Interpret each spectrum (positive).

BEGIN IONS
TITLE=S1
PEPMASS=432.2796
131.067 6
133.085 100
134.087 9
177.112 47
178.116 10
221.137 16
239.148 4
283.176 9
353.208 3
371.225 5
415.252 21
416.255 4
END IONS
Likely Nonaethylene glycol, OCCOCCOCCOCCOCCOCCOCCOCCOCCO (C18H38O10, [M+NH4]+). Class: Organooxygen compounds. RT 3.2 min.
Ranked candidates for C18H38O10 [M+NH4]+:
  Nonaethylene glycol, OCCOCCOCCOCCOCCOCCOCCOCCOCCO: 0.76
  something else: 0.24
Assigned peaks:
  133.085 C6H13O3+
  177.112 C8H17O4+
  221.137 C10H21O5+
  239.148 C10H23O6+
  283.176 C12H27O7+
  371.225 C16H35O9+ (loss of C2H7NO)
  415.252 C18H39O10+ (loss of NH3)

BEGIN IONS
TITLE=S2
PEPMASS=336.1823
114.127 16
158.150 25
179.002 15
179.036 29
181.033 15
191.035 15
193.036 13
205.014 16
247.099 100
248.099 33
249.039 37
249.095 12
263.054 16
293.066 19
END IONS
[M+H]+ of C18H26ClN3O; best candidate, uncertain: Hydroxychloroquine, CCN(CCO)CCCC(C)Nc1ccnc2cc(Cl)ccc12. Much of the strong signal is not assigned to this ion. RT 1.0 min.

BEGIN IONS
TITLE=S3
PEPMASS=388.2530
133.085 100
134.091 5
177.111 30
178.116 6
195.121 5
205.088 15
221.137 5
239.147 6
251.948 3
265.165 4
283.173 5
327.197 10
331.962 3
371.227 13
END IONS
Likely Octaethylene glycol, OCCOCCOCCOCCOCCOCCOCCOCCO (C16H34O9, [M+NH4]+). Class: Organooxygen compounds. RT 2.8 min.
Ranked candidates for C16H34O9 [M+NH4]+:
  Octaethylene glycol, OCCOCCOCCOCCOCCOCCOCCOCCO: 0.86
  something else: 0.14
Assigned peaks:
  133.085 C6H13O3+
  177.111 C8H17O4+
  195.121 C8H19O5+
  239.147 C10H23O6+
  283.173 C12H27O7+
  371.227 C16H35O9+ (loss of NH3)

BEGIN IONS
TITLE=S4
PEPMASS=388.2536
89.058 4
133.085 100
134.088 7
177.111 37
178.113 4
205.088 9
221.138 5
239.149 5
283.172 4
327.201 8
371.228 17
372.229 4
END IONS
Likely Octaethylene glycol, OCCOCCOCCOCCOCCOCCOCCOCCO (C16H34O9, [M+NH4]+). Class: Organooxygen compounds. RT 3.0 min.
Ranked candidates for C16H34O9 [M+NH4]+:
  Octaethylene glycol, OCCOCCOCCOCCOCCOCCOCCOCCO: 0.89
  something else: 0.11
Assigned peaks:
  133.085 C6H13O3+
  177.111 C8H17O4+
  239.149 C10H23O6+
  327.201 C14H31O8+ (loss of C2H7NO)
  371.228 C16H35O9+ (loss of NH3)

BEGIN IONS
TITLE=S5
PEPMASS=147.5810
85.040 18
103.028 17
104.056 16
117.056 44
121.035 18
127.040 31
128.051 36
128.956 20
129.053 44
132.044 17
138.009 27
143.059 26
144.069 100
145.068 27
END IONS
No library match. Formula: undetermined. RT 1.5 min.

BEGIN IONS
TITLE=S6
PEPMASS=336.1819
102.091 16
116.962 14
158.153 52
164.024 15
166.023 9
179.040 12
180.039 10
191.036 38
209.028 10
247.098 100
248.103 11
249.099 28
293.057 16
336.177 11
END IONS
[M+H]+ of C18H26ClN3O; best candidate, uncertain: Hydroxychloroquine, CCN(CCO)CCCC(C)Nc1ccnc2cc(Cl)ccc12. Class: Quinolines and derivatives. RT 1.0 min.
Ranked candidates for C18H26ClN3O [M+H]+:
  Hydroxychloroquine, CCN(CCO)CCCC(C)Nc1ccnc2cc(Cl)ccc12: 0.58
  something else: 0.42
Assigned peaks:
  102.091 C5H12NO+
  158.153 C9H20NO+
  191.036 C10H8ClN2+
  247.098 C14H16ClN2+ (loss of C4H11NO)

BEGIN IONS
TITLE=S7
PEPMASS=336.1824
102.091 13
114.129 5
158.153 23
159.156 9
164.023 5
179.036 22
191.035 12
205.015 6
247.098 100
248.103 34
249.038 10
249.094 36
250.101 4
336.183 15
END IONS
[M+H]+ of C18H26ClN3O; best candidate, uncertain: Hydroxychloroquine, CCN(CCO)CCCC(C)Nc1ccnc2cc(Cl)ccc12. Class: Quinolines and derivatives. This scan alone may not settle the call. RT 1.4 min.
Ranked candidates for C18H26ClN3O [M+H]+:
  Hydroxychloroquine, CCN(CCO)CCCC(C)Nc1ccnc2cc(Cl)ccc12: 0.52
  CCN(CCO)CCCC(C)Nc1ccnc2ccc(Cl)cc12: 0.04
  something else: 0.44
Assigned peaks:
  102.091 C5H12NO+
  158.153 C9H20NO+
  179.036 C9H8ClN2+
  247.098 C14H16ClN2+ (loss of C4H11NO)
  336.183 C18H27ClN3O+ precursor

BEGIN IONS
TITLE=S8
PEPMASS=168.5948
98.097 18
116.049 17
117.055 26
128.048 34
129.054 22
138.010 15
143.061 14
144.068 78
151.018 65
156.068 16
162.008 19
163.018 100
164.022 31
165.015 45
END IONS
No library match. Formula: undetermined. RT 1.4 min.

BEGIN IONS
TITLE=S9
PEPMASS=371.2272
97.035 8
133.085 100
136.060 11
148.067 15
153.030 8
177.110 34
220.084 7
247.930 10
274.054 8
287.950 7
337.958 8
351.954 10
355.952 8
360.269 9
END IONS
Best ion formula, uncertain: C16H35O9+. This scan alone may not settle the call. RT 2.8 min.
Assigned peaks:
  133.085 C6H13O3+
  177.110 C8H17O4+

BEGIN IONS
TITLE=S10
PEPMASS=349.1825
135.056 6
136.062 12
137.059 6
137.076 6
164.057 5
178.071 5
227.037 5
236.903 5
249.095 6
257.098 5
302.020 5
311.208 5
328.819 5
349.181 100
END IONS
Best ion formula, uncertain: C18H23F2N4O+. RT 1.8 min.

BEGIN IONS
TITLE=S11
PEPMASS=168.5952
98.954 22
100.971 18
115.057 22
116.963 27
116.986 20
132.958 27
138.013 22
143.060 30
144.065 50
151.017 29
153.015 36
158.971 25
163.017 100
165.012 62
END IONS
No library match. Formula: undetermined. RT 1.0 min.

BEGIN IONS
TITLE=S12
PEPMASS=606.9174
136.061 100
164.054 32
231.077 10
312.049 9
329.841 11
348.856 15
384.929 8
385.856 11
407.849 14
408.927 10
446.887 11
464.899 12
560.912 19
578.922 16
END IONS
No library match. Formula: undetermined. Losses from the precursor: CO to 578.922, CH2O2 to 560.912. RT 1.6 min.

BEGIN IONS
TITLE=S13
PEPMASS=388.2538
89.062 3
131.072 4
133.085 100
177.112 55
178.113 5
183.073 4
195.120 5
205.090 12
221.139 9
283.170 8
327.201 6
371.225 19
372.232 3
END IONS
Likely Octaethylene glycol, OCCOCCOCCOCCOCCOCCOCCOCCO (C16H34O9, [M+NH4]+). Class: Organooxygen compounds. RT 3.0 min.
Ranked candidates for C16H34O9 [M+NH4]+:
  Octaethylene glycol, OCCOCCOCCOCCOCCOCCOCCOCCO: 0.89
  something else: 0.11
Assigned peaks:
  133.085 C6H13O3+
  177.112 C8H17O4+
  327.201 C14H31O8+ (loss of C2H7NO)
  371.225 C16H35O9+ (loss of NH3)

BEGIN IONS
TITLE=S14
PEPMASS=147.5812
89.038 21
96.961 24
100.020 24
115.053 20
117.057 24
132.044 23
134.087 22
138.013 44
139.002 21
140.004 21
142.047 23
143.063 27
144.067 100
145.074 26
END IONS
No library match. Formula: undetermined. RT 1.5 min.

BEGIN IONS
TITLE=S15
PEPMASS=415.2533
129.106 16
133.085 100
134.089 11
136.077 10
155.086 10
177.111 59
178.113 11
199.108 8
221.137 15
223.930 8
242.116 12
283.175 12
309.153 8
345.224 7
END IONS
Likely Nonaethylene glycol, OCCOCCOCCOCCOCCOCCOCCOCCOCCO (C18H38O10, [M+H]+). RT 3.2 min.
Ranked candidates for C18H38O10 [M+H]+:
  Nonaethylene glycol, OCCOCCOCCOCCOCCOCCOCCOCCOCCO: 0.81
  something else: 0.19
Assigned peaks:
  133.085 C6H13O3+
  155.086 C12H11+
  177.111 C8H17O4+
  221.137 C10H21O5+
  283.175 C12H27O7+

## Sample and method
Organism or sample type: Homo sapiens
Acquired on: maXis
Sample: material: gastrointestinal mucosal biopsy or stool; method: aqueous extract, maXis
Data set: Human dataset
